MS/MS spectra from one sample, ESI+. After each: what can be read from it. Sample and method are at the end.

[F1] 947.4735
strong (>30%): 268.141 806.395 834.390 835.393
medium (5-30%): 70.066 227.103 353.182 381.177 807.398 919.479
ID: By mass alone: 70.066 C4H8N+. Possible markers: 70.066 (proline immonium). Observed at 14.1 min.

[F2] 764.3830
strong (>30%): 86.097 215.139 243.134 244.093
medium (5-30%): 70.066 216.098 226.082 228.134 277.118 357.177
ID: Tentative composition C35H54N7O12+. (p = 0.59). Observed at 14.8 min.
Chance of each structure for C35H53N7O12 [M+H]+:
- CCC(C)C(N)C(=O)NC(CC(N)=O)C(=O)NC(CC(C)C)C(=O)NC(CCC(=O)O)C(=O)NC(Cc1ccccc1)C(=O)NC(CCC(=O)O)C(=O)O (in silico) 5%
- CCC(C)C(N)C(=O)NC(Cc1ccccc1)C(=O)NC(CCC(=O)O)C(=O)NC(CC(C)C)C(=O)NC(CCC(=O)O)C(=O)NC(CC(N)=O)C(=O)O (in silico) 3%
- CCC(C)C(N)C(=O)NC(CCC(=O)O)C(=O)NC(CC(=O)O)C(=O)NC(CCC(N)=O)C(=O)NC(Cc1ccccc1)C(=O)NC(C(=O)O)C(C)CC (in silico) 3%
- other 89%
Peak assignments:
- 70.066: C4H8N+
- 86.097: C5H12N+
- 215.139: C10H19N2O3+
- 216.098: C8H14N3O4+
- 226.082: C9H12N3O4+
- 228.134: C10H18N3O3+
- 243.134: C11H19N2O4+
- 244.093: C9H14N3O5+
- 277.118: C14H17N2O4+

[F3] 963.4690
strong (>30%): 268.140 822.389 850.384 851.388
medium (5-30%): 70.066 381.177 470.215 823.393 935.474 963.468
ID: By mass alone: 70.066 C4H8N+. Possible markers: 70.066 (proline immonium). Observed at 14.1 min.

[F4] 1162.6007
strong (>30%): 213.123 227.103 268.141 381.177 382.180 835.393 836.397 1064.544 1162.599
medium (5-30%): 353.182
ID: Not annotated. Observed at 16.1 min.

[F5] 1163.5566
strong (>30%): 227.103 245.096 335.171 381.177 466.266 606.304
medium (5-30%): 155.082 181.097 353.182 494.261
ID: By mass alone: 155.082 C7H11N2O2+. Observed at 14.8 min.

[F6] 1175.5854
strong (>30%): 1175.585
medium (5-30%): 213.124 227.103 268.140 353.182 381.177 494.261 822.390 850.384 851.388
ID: Unknown. Observed at 15.2 min.

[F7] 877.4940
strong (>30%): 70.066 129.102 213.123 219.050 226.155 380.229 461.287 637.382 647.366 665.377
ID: By mass alone: 129.102 C6H13N2O+, 70.066 C4H8N+. Possible markers: 70.066 (proline immonium). Observed at 10.5 min.

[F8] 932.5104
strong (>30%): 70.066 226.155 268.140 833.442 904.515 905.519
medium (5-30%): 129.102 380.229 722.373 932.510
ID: Likely formula C45H65N13O9 ([M+H]+, ion C45H66N13O9+). (p = 0.77). Observed at 13.0 min.
Peak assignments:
- 70.066: C4H8N+
- 129.102: C6H13N2O+
- 226.155: C11H20N3O2+
- 722.373: C29H48N13O9+
- 932.510: precursor

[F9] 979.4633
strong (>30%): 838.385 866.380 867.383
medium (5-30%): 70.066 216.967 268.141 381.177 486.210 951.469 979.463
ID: By mass alone: 70.066 C4H8N+. Possible markers: 70.066 (proline immonium). Observed at 10.3 min.

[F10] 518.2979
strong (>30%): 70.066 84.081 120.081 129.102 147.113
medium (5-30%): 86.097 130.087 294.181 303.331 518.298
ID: Tentative composition C26H40N5O6+. (p = 0.83). Observed at 12.2 min.
Peak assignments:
- 70.066: C4H8N+
- 84.081: C5H10N+
- 86.097: C5H12N+
- 120.081: C8H10N+
- 129.102: C6H13N2O+
- 130.087: C6H12NO2+
- 147.113: C6H15N2O2+
- 294.181: C15H24N3O3+
- 518.298: precursor

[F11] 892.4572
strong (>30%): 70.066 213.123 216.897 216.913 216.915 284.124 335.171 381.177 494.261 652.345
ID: Likely formula C44H61N9O11 ([M+H]+, ion C44H62N9O11+). (p = 0.78). Observed at 16.1 min.
Peak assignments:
- 70.066: C4H8N+
- 213.123: C10H17N2O3+
- 284.124: C10H16N6O4+•
- 381.177: C16H29O10+
- 494.261: C22H40NO11+

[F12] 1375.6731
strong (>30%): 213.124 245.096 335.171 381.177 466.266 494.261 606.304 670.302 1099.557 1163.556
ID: Not annotated. Observed at 15.1 min.

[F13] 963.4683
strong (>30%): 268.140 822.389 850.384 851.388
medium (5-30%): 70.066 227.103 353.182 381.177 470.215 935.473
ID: By mass alone: 70.066 C4H8N+. Possible markers: 70.066 (proline immonium). Observed at 11.6 min.

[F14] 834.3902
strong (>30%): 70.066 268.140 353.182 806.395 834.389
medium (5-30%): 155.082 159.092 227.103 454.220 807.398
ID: By mass alone: 159.092 C10H11N2+, 155.082 C7H11N2O2+, 70.066 C4H8N+. Possible markers: 159.092 (tryptophan immonium), 70.066 (proline immonium). Observed at 16.1 min.

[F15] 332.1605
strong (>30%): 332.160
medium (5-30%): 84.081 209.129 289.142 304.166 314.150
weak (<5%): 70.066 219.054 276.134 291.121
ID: Likely formula C17H21N3O4 ([M+H]+, ion C17H22N3O4+). (p = 0.75). Observed at 6.5 min.
Peak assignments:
- 70.066: C4H8N+
- 84.081: C5H10N+
- 209.129: C11H17N2O2+ (C6H5NO2 lost)
- 219.054: C11H9NO4+•
- 276.134: C14H18N3O3+ (C3H4O lost)
- 332.160: precursor

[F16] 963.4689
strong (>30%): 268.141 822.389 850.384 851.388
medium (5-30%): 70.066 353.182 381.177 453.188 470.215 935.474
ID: By mass alone: 70.066 C4H8N+. Possible markers: 70.066 (proline immonium). Observed at 14.7 min.

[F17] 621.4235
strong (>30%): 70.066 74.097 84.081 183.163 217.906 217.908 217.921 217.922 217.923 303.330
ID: By mass alone: 84.081 C5H10N+, 74.097 C4H12N+, 70.066 C4H8N+. Possible markers: 84.081 (lysine or pipecolate immonium), 70.066 (proline immonium). Observed at 7.3 min.

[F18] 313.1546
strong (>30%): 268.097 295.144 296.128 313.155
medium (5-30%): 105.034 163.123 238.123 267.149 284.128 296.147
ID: Likely formula C18H20N2O3 ([M+H]+, ion C18H21N2O3+). Observed at 11.2 min.

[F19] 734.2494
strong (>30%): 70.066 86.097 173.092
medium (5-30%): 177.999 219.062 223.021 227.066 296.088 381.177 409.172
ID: By mass alone: 173.092 C7H13N2O3+, 86.097 C5H12N+, 70.066 C4H8N+. Possible markers: 86.097 (leucine or isoleucine immonium), 70.066 (proline immonium). Observed at 7.2 min.

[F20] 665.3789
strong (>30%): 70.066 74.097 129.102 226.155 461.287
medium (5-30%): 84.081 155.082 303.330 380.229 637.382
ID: By mass alone: 155.082 C7H11N2O2+, 129.102 C6H13N2O+, 84.081 C5H10N+, 74.097 C4H12N+, 70.066 C4H8N+. Possible markers: 84.081 (lysine or pipecolate immonium), 70.066 (proline immonium). Tentative formulas, best first: C36H54N2NaO8+ 0.10. Observed at 10.7 min.

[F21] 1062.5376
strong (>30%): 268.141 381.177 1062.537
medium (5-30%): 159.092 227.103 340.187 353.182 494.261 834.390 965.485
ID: By mass alone: 159.092 C10H11N2+. Possible markers: 159.092 (tryptophan immonium). Observed at 15.7 min.

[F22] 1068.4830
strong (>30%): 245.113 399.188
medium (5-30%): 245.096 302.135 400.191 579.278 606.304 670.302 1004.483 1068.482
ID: Unassigned. Observed at 10.7 min.

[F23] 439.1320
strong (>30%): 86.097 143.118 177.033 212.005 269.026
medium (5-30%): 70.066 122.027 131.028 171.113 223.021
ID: By mass alone: 171.113 C8H15N2O2+, 143.118 C7H15N2O+, 86.097 C5H12N+, 70.066 C4H8N+. Possible markers: 86.097 (leucine or isoleucine immonium). Tentative formulas, best first: C15H27N4O7S2+ 0.19. Observed at 6.9 min.

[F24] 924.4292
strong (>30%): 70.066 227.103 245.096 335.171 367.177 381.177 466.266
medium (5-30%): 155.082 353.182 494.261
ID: By mass alone: 155.082 C7H11N2O2+, 70.066 C4H8N+. Possible markers: 70.066 (proline immonium). Observed at 13.2 min.

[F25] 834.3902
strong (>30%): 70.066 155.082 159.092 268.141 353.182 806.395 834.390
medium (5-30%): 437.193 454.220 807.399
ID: By mass alone: 159.092 C10H11N2+, 155.082 C7H11N2O2+, 70.066 C4H8N+. Possible markers: 159.092 (tryptophan immonium), 70.066 (proline immonium). Observed at 15.0 min.

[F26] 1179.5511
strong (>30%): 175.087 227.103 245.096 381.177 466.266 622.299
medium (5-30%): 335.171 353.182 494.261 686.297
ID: No annotation. Observed at 12.3 min.

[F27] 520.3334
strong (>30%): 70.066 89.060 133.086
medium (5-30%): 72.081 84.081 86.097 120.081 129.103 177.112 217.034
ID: Tentative composition C22H50NO12+. (p = 0.81). Observed at 9.5 min.
Peak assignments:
- 89.060: C4H9O2+
- 133.086: C6H13O3+
- 177.112: C8H17O4+

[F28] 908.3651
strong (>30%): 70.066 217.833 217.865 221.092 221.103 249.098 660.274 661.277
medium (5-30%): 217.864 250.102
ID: By mass alone: 70.066 C4H8N+. Possible markers: 70.066 (proline immonium). Observed at 6.8 min.

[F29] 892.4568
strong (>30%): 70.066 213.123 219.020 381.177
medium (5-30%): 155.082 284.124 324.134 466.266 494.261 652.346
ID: Likely formula C44H61N9O11 ([M+H]+, ion C44H62N9O11+). (p = 0.80). Observed at 15.3 min.
Peak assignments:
- 70.066: C4H8N+
- 155.082: C7H11N2O2+
- 213.123: C10H17N2O3+
- 324.134: C16H16N6O2+•
- 381.177: C16H29O10+

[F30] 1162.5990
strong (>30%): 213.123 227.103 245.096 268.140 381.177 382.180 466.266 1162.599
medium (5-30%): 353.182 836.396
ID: Unassigned. Observed at 14.5 min.

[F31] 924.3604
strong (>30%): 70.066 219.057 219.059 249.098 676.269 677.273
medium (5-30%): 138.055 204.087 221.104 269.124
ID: By mass alone: 138.055 C7H8NO2+, 70.066 C4H8N+. Possible markers: 70.066 (proline immonium). Observed at 6.6 min.

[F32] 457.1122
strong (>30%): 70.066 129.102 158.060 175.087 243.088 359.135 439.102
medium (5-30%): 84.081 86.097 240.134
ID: Tentatively flavin mononucleotide, Cc1cc2nc3c(O)nc(=O)nc-3n(CC(O)C(O)C(O)COP(=O)(O)O)c2cc1C (C17H21N4O9P, [M+H]+). (p = 0.63). Observed at 6.3 min.
Chance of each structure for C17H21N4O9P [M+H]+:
- flavin mononucleotide, Cc1cc2nc3c(O)nc(=O)nc-3n(CC(O)C(O)C(O)COP(=O)(O)O)c2cc1C 63%
- Cc1cc2nc3c(=O)[nH]c(=O)nc-3n(CC(O)C(OP(=O)(O)O)C(O)CO)c2cc1C 9%
- Cc1ccc2c(nc3c(=O)[nH]c(=O)nc-3n2CC(O)C(O)C(O)COP(=O)(O)O)c1C 8%
- Cc1cc2nc3c(=O)[nH]c(=O)nc-3n(CC(O)C(O)C(CO)OP(=O)(O)O)c2cc1C 7%
- Cc1cc2nc3c(=O)n(P(=O)(O)O)c(=O)nc-3n(CC(O)C(O)C(O)CO)c2cc1C 4%
- other 9%
Peak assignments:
- 70.066: C4H8N+
- 84.081: C5H10N+
- 86.097: C5H12N+
- 129.102: C6H13N2O+
- 158.060: C10H8NO+
- 175.087: C10H11N2O+
- 240.134: C11H18N3O3+
- 359.135: C17H19N4O5+ (H3PO4 lost)
- 439.102: C17H20N4O8P+ (H2O lost)

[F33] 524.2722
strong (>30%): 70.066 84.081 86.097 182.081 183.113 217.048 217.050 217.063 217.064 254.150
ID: By mass alone: 86.097 C5H12N+, 84.081 C5H10N+, 70.066 C4H8N+. Possible markers: 86.097 (leucine or isoleucine immonium), 84.081 (lysine or pipecolate immonium), 70.066 (proline immonium). Observed at 7.3 min.

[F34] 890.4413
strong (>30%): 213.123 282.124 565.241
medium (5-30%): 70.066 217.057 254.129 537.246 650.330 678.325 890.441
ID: By mass alone: 70.066 C4H8N+. Possible markers: 70.066 (proline immonium). Observed at 13.1 min.

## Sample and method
Organism: Vipera
Acquired on: Q Exactive HF
Preparation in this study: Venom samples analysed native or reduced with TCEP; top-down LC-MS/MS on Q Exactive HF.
Study design: Top-down proteomics of venoms from twelve Turkish viper species. Each venom was analysed native and after reduction with TCEP to characterise venom proteoforms including disulfide-bonded ones.
Sample: material: venom; treatment: native (not reduced)
Title: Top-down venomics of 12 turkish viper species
Tags: Venom, Top-down proteomics, Top-down venomics
